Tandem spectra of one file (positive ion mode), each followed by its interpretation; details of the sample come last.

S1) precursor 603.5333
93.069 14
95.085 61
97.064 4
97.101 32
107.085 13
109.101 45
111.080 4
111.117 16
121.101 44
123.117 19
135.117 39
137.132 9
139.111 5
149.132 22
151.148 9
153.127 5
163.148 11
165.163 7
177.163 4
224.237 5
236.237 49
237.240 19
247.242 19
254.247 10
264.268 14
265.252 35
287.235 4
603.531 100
Fragment formulas: 121.101 C9H13+, 109.101 C8H13+, 95.085 C7H11+. Likely formula C39H72O5 ([M+H-H2O]+, ion C39H71O4+). Likely class: Glycerolipids. Estimated probability 0.87. It comes off at 61.8 min.

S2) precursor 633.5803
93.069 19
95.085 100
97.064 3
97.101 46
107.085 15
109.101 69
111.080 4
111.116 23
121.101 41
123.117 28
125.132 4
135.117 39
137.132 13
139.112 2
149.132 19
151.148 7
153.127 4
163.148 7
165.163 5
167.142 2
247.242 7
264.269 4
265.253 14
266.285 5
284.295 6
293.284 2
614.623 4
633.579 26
Main product ions: 109.101 C8H13+, 97.101 C7H13+, 95.085 C7H11+. Ion formula probably C41H77O4+. Estimated probability 0.81. It comes off at 61.8 min.

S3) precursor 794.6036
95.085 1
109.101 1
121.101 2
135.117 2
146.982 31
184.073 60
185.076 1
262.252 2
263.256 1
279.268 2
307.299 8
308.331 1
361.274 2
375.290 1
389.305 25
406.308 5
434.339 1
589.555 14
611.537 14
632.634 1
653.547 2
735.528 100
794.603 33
Fragments: 735.528 C41H77NaO7P+, 589.555 C39H73O3+, 389.305 C25H41O3+, 146.982 C2H5NaO4P+. A weak lead: PC O-36:2, C44H86NO7P, [M+Na]+. Estimated probability 0.64. It comes off at 61.9 min.

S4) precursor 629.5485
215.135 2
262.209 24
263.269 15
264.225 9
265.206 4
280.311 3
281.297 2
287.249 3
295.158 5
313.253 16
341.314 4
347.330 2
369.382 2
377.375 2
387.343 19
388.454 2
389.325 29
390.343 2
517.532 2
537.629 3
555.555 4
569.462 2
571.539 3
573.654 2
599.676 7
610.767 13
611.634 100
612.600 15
Ion formula probably C41H73O4+. A better scan would help confirm this. Some main peaks are unassigned, so the spectrum may be mixed. It comes off at 62.0 min.

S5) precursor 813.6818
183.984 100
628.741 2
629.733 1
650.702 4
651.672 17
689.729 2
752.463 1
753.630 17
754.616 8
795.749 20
Ion formula probably C47H94N2O6P+. A better scan would help confirm this. Some main peaks are unassigned, so the spectrum may be mixed. It comes off at 62.1 min.

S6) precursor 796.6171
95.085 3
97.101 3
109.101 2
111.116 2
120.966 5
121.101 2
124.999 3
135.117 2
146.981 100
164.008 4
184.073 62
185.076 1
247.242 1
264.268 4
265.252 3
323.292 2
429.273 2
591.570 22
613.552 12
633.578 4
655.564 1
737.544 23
Fragment formulas: 737.544 C41H79NaO7P+, 164.008 C2H8NNaO4P+, 146.981 C2H5NaO4P+. Ion formula probably C44H88NNaO7P+. Likely class: Glycerophospholipids. Estimated probability 0.80. It comes off at 62.1 min.

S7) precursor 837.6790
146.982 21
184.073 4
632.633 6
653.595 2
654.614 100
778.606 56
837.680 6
Fragment formulas: 778.606 C44H86NNaO6P+, 654.614 C42H81NNaO2+, 146.982 C2H5NaO4P+. Probably SM 42:1;O2, C47H95N2O6P, as [M+Na]+. Estimated probability 0.83. It comes off at 62.1 min.

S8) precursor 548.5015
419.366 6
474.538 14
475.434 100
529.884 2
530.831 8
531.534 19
Composition C35H66NO3+; not identified further. A better scan would help confirm this. It comes off at 62.1 min.

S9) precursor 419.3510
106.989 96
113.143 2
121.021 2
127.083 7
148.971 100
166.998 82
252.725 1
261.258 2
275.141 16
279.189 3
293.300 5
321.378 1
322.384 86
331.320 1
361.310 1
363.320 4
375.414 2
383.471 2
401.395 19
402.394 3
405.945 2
Composition C27H47O3+; not identified further. A better scan would help confirm this. Some main peaks are unassigned, so the spectrum may be mixed. It comes off at 62.3 min.

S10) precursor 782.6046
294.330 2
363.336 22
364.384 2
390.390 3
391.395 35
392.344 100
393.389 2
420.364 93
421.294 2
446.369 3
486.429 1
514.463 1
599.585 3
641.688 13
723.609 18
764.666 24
Composition C45H85NO7P+; not identified further. A better scan would help confirm this. It comes off at 62.3 min.

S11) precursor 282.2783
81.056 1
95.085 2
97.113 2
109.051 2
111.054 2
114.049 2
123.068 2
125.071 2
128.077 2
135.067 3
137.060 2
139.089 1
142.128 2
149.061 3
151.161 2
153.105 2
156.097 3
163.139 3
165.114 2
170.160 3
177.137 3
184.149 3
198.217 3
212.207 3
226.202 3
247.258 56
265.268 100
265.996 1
Ion formula probably C18H36NO+. Some main peaks are unassigned, so the spectrum may be mixed. It comes off at 62.4 min.

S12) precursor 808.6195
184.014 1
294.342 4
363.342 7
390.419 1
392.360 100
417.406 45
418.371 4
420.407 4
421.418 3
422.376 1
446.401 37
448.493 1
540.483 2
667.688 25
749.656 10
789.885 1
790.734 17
Composition C47H87NO7P+; not identified further. A better scan would help confirm this. It comes off at 62.5 min.

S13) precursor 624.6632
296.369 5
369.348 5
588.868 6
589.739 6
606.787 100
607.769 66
Composition C41H86NO2+; not identified further. A better scan would help confirm this. It comes off at 62.5 min.

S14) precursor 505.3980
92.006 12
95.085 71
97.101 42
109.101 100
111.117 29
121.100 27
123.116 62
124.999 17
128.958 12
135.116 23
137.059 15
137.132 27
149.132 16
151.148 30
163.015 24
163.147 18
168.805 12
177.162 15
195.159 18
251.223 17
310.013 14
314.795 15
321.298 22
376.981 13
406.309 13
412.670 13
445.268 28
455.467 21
Ion formula probably C30H53N2O4+. A better scan would help confirm this. Estimated probability 0.69. It comes off at 62.5 min.

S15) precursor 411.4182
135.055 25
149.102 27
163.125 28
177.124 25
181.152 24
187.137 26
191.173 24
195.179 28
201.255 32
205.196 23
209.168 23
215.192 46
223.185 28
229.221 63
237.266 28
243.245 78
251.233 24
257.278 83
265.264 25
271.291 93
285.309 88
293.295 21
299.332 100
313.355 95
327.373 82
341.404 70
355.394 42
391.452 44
Ion formula probably C27H55O2+. A better scan would help confirm this. Some main peaks are unassigned, so the spectrum may be mixed. It comes off at 62.6 min.

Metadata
Sample origin: Homo sapiens
MS platform: LTQ Orbitrap Velos
Study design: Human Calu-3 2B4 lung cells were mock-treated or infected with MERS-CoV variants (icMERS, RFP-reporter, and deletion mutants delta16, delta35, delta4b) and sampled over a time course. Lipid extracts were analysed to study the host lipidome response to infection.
Material: Calu-3 2B4 cells
Time: 12 hours
Method: lipidomics, positive mode
Treatment: MERS-CoV delta16 mutant infection
Study: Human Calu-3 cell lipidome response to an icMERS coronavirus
